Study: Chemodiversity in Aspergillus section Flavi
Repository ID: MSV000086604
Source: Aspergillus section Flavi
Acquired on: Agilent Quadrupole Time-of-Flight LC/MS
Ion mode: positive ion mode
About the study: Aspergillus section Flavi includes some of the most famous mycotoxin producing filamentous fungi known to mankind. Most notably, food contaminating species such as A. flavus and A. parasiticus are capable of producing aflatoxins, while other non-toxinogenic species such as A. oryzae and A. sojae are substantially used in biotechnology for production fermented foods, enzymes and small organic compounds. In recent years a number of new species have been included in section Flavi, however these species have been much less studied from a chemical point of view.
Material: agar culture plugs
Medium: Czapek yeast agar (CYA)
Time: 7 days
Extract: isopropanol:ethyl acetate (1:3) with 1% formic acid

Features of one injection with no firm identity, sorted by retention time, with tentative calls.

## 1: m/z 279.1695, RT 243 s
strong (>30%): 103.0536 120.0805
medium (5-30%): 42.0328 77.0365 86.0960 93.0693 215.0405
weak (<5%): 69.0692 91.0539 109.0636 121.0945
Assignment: Tentatively 2-[[(2S)-2-amino-3-phenylpropanoyl]amino]hexanoic acid, CCCCC(NC(=O)C(N)Cc1ccccc1)C(=O)O or a related isomer (C15H22N2O3, [M+H]+). Likely class: Carboxylic acids and derivatives. Confidence 0.52.
Peak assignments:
- m/z 120.0805 C8H10N+ loss of C7H13NO3
- m/z 103.0536 C8H7+ loss of C7H16N2O3
- m/z 93.0693 C7H9+ loss of C8H14N2O3
- m/z 91.0539 C7H7+ loss of C8H16N2O3
- m/z 86.0960 C5H12N+ loss of C10H11NO3
- m/z 42.0328 C2H4N+

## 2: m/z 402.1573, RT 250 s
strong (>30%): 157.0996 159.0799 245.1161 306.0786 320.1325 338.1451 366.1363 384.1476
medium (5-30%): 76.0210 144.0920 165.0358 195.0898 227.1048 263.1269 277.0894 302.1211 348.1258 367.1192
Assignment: Best ion formula, uncertain: C18H28NO7S+. Confidence 0.67.
Peak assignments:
- m/z 384.1476 C18H26NO6S+ loss of H2O
- m/z 367.1192 C18H23O6S+ loss of H2O + NH3
- m/z 366.1363 C18H24NO5S+ loss of 2 H2O
- m/z 348.1258 C18H22NO4S+ loss of 3 H2O
- m/z 320.1325 C17H22NO3S+ loss of CH6O4
- m/z 306.0786 C15H16NO4S+ loss of C3H12O3
- m/z 302.1211 C17H20NO2S+ loss of CH8O5
- m/z 277.0894 C15H17O3S+ loss of C3H11NO4
- m/z 263.1269 C15H19O4+ loss of C3H9NO3S
- m/z 245.1161 C15H17O3+ loss of C3H11NO4S
- m/z 165.0358 C9H9OS+
- m/z 159.0799 C11H11O+
- m/z 76.0210 C2H6NS+

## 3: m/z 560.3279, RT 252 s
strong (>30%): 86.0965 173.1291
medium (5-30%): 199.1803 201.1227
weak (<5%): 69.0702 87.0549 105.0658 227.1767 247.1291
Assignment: Tentatively CCC(C)C(NC(=O)C(CC(C)C)NC(=O)C(N)CO)C(=O)NC(CC(=O)O)C(=O)NC(CC(C)C)C(=O)O or a related isomer (C25H45N5O9, [M+H]+). Confidence 0.52.
Peak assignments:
- m/z 201.1227 C9H17N2O3+
- m/z 199.1803 C11H23N2O+
- m/z 86.0965 C5H12N+
